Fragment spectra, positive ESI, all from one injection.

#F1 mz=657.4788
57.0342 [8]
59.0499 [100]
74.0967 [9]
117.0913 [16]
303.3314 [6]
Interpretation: Likely PPG (11), CC(O)COC(C)COC(C)COC(C)COC(C)COC(C)COC(C)COC(C)COC(C)COC(C)COC(C)CO (C33H68O12, [M+H]+). Class: Organooxygen compounds. A better scan would help confirm this. Retention time: 8.8 min.
Ranked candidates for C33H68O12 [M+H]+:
PPG (11), CC(O)COC(C)COC(C)COC(C)COC(C)COC(C)COC(C)COC(C)COC(C)COC(C)COC(C)CO (0.85)
other (0.15)

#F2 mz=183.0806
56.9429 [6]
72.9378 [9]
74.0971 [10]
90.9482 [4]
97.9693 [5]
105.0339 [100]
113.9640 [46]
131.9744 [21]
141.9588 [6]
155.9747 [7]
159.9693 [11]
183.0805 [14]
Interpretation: Likely Benzophenone, O=C(c1ccccc1)c1ccccc1 (C13H10O, [M+H]+). Class: Benzene and substituted derivatives. A better scan would help confirm this. Retention time: 9.1 min.
Ranked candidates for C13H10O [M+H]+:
Benzophenone, O=C(c1ccccc1)c1ccccc1 (0.88)
other (0.12)

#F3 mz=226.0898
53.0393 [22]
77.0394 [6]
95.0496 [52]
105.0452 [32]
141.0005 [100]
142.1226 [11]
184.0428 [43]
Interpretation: Fragments: 141.0005 C6H5O2S+, 95.0496 C6H7O+. Likely formula C11H15NO2S ([M+H]+, ion C11H16NO2S+). Class: Benzene and substituted derivatives. Retention time: 9.3 min.
Ranked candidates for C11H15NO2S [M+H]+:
N-pent-4-en-2-ylbenzenesulfonamide, C=CCC(C)NS(=O)(=O)c1ccccc1 (0.19)
other (0.81)

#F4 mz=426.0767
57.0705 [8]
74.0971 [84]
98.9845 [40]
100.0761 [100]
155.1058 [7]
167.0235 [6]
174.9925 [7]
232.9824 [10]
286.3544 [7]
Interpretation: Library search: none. Tentative formulas, best first: C12H22NNaO12P+ (score 0.68, explains 88%). If right, neutral C12H22NO12P, [M+Na]+. Under C12H22NNaO12P+: main product ions: 232.9824 C5H7NaO7P+, 100.0761 C5H10NO+, 74.0971 C4H12N+, 57.0705 C4H9+. Retention time: 8.7 min.

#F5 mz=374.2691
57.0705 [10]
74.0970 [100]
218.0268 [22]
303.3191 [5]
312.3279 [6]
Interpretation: Likely formula C23H35NO3 ([M+H]+, ion C23H36NO3+). Retention time: 9.3 min.
Ranked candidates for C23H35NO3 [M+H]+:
CC(C)CNC(=O)CCCCCCCCCC=Cc1ccc2c(c1)OCO2 (in silico) (0.06)
CC(C)CNC(=O)C1CCC2C3CCC4OC(=O)C=CC4(C)C3CCC12C (0.06)
CC(C)CNC(=O)C1CC2C3CCC4OC(=O)C=CC4(C)C3CCC2(C)C1 (0.05)
other (0.83)

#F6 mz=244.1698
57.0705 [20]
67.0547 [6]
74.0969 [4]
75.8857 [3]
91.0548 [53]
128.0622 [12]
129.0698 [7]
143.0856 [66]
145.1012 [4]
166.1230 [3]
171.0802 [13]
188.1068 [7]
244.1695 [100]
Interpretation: Tentatively Isobutylphendienamide, CC(C)CNC(=O)C=CC=CCc1ccccc1 (C16H21NO, [M+H]+). Retention time: 9.2 min.
Ranked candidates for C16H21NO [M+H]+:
Isobutylphendienamide, CC(C)CNC(=O)C=CC=CCc1ccccc1 (0.63)
other (0.37)

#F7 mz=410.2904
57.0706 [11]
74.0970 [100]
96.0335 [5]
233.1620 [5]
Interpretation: Ion formula probably C23H40NO5+. Retention time: 9.2 min.

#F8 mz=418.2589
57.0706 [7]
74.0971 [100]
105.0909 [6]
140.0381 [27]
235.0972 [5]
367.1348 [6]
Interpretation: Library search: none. No confident formula. Fragments with one fitting formula: 105.0909 C5H13O2+, 74.0971 C4H12N+. Retention time: 9.0 min.

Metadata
Source given for the study: environmental samples
Instrument: Q Exactive
Preparation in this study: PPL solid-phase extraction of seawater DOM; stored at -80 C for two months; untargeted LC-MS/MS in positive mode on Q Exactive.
Setting: shipboard incubation experiment
Material: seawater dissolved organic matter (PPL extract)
Method: LC-MS/MS positive mode, Q Exactive
Study: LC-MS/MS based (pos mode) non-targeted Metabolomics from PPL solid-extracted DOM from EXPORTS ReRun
Keywords: dom, EXPORTS, Marine Metabolomics
